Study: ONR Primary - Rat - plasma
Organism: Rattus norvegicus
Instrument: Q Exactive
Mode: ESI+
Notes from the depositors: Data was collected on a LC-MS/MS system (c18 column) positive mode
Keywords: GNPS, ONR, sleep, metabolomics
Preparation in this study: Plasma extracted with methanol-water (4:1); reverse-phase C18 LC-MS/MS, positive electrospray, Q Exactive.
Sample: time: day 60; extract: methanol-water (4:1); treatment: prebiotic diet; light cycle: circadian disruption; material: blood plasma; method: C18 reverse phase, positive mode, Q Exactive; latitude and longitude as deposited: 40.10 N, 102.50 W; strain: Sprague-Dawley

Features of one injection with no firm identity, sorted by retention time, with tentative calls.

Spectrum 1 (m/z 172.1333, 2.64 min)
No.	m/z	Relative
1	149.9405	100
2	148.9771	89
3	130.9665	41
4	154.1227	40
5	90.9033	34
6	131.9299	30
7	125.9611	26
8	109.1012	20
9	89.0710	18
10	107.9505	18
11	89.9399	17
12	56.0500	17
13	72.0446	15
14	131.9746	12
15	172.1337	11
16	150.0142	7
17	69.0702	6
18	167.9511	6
Tentative composition C9H18NO2+. Much of the strong signal is not assigned to this ion.

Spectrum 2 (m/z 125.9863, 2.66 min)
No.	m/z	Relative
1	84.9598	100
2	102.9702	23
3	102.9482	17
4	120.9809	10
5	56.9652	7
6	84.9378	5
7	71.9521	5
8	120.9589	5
Reads as inorganic or metal-containing ion.

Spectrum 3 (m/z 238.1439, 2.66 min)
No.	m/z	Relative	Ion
1	220.1333	100	C13H18NO2+
2	238.1436	91	C13H20NO3+ (precursor)
3	192.1382	14	C12H18NO+
4	221.1365	5
5	84.9597	5
6	220.1119	5
Ion C13H20NO3+, likely [M+H]+ of C13H19NO3; structure open.

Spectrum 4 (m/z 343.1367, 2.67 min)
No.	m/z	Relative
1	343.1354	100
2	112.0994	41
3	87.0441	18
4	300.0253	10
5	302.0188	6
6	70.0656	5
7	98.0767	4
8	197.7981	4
Formula: undetermined. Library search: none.

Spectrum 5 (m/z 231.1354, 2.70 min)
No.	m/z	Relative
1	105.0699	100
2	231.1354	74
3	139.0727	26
[M+H]+ of C11H14N6; best candidate, uncertain: 2-N-[(2-methylphenyl)methyl]-1,3,5-triazine-2,4,6-triamine, Cc1ccccc1CNc1nc(N)nc(N)n1. Class: Benzene and substituted derivatives.
Chance of each structure for C11H14N6 [M+H]+: 2-N-[(2-methylphenyl)methyl]-1,3,5-triazine-2,4,6-triamine, Cc1ccccc1CNc1nc(N)nc(N)n1 (51%); 2-N-[(4-methylphenyl)methyl]-1,3,5-triazine-2,4,6-triamine, Cc1ccc(CNc2nc(N)nc(N)n2)cc1 (4%); none of these (45%)

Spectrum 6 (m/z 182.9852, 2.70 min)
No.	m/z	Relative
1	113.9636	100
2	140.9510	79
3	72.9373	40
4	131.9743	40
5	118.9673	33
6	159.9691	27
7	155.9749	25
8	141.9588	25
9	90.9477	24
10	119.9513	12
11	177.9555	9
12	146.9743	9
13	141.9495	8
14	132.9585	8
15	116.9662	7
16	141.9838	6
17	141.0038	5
Reads as inorganic or metal-containing ion.

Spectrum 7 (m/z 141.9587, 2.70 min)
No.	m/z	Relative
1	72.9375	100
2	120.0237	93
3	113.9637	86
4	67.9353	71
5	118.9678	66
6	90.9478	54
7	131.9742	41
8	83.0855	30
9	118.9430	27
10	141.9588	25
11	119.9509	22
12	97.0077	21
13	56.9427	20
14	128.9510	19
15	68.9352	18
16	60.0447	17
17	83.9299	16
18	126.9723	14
Reads as inorganic or metal-containing ion.

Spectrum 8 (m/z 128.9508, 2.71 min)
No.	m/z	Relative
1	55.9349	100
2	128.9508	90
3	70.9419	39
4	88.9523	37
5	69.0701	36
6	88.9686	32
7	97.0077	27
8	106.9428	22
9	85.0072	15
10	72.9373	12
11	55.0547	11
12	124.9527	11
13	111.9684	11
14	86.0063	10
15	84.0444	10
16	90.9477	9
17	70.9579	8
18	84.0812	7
Probably not a sample metabolite as such: iron adduct ion, FeC2H3NO2+.

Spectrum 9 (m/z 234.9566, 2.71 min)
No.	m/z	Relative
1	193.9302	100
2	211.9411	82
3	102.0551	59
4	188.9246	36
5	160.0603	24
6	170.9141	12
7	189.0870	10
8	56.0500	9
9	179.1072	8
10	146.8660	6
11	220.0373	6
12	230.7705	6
Formula: undetermined. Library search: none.

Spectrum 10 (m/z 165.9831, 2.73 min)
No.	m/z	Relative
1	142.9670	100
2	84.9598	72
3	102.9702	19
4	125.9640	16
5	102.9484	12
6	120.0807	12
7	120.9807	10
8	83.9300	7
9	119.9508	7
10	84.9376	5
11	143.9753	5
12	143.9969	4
Reads as inorganic or metal-containing ion.

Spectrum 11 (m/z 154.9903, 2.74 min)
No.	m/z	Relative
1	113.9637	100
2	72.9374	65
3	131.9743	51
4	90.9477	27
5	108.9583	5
Reads as inorganic or metal-containing ion.

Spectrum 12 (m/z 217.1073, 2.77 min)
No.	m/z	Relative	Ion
1	155.0704	100	C8H11O3+
2	217.1065	49	C10H17O5+ (precursor)
3	111.0441	33	C6H7O2+
4	83.0493	21	C5H7O+
5	173.0816	20	C8H13O4+
6	129.0549	10	C6H9O3+
7	55.0548	7	C4H7+
8	101.0598	5	C5H9O2+
9	87.0437	5	C4H7O2+
10	151.9373	5
11	127.0757	4	C7H11O2+
Ion C10H17O5+, likely [M+H]+ of C10H16O5; structure open.
Chance of each structure: Lactone G (AA-DEG), O=C1CCCCC(=O)OCCOCCO1 as [M+H]+ (30%); bis(2-hydroxyethyl) hexanedioate, O=C(CCCCC(=O)OCCO)OCCO as [M+H-H2O]+ (14%); none of these (56%)

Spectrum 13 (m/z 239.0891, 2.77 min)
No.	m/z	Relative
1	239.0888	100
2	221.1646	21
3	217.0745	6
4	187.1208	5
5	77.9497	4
Tentative composition C10H16NaO5+. Another ion of the same compound would help confirm this.

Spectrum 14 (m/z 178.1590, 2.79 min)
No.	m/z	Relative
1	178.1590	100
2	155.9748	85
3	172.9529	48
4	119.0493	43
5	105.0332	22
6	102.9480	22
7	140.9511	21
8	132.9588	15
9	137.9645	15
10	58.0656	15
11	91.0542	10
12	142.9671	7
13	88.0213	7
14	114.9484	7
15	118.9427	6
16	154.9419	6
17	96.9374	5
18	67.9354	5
Tentative composition C12H20N+. This spectrum alone may not be enough to confirm it. Much of the strong signal is not assigned to this ion.

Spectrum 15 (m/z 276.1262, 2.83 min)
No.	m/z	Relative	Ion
1	276.1262	100	C12H22NO4S+ (precursor)
2	212.1106	47	C11H18NOS+
3	132.0116	38	C4H6NO2S+
4	230.1219	35
5	154.1225	28	C9H16NO+
6	93.0699	24	C7H9+
7	97.0107	24	C5H5S+
8	258.1159	21	C12H20NO3S+
9	109.1013	20	C8H13+
10	137.0961	18	C9H13O+
11	259.1001	17	C12H19O4S+
12	172.1330	17	C9H18NO2+
13	135.0804	16	C9H11O+
14	76.0218	16	C2H6NS+
15	195.0842	16	C11H15OS+
16	86.9902	14	C3H3OS+
17	177.0731	11	C11H13S+
18	213.0939	11	C11H17O2S+
[M+H]+ of C12H21NO4S; best candidate, uncertain: 2-(7-carboxyheptyl)-1,3-thiazolidine-4-carboxylic acid, O=C(O)CCCCCCCC1NC(C(=O)O)CS1.
Chance of each structure for C12H21NO4S [M+H]+: 2-(7-carboxyheptyl)-1,3-thiazolidine-4-carboxylic acid, O=C(O)CCCCCCCC1NC(C(=O)O)CS1 (68%); none of these (32%)
